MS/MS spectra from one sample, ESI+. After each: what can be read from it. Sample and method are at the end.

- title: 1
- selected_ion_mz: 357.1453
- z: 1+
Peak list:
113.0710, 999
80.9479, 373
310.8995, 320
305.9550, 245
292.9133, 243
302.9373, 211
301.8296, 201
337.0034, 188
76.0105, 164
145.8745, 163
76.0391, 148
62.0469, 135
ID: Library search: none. No confident formula. Low-mass fragments fit 113.0710 C5H9N2O+, 76.0391 C2H6NO2+. Retention 485 s.

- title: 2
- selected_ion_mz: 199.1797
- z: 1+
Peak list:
69.0699, 999 = C5H9+
111.1168, 884 = C8H15+
117.9595, 679
74.0964, 191 = C4H12N+
135.9699, 181
115.9641, 169
158.1542, 93 = C9H20NO+
199.1808, 83 = precursor
158.9858, 67
55.0545, 67 = C4H7+
100.0754, 56 = C5H10NO+
116.9685, 49
71.0492, 46 = C4H7O+
83.0855, 40 = C6H11+
133.9745, 34
ID: Ion C11H23N2O+, likely [M+H]+ of C11H22N2O; structure open. Confidence 0.76. Retention 487 s.

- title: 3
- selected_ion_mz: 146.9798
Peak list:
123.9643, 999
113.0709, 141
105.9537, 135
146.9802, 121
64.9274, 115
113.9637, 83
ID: Likely inorganic or metal-containing ion. Confidence 0.80. Retention 487 s.

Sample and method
Sample origin: Ursus thibetanus
Mass spectrometer: Q Exactive
Extract: 50% methanol
Material: feces
Method: LC-MS/MS, Q Exactive, DDA
Project: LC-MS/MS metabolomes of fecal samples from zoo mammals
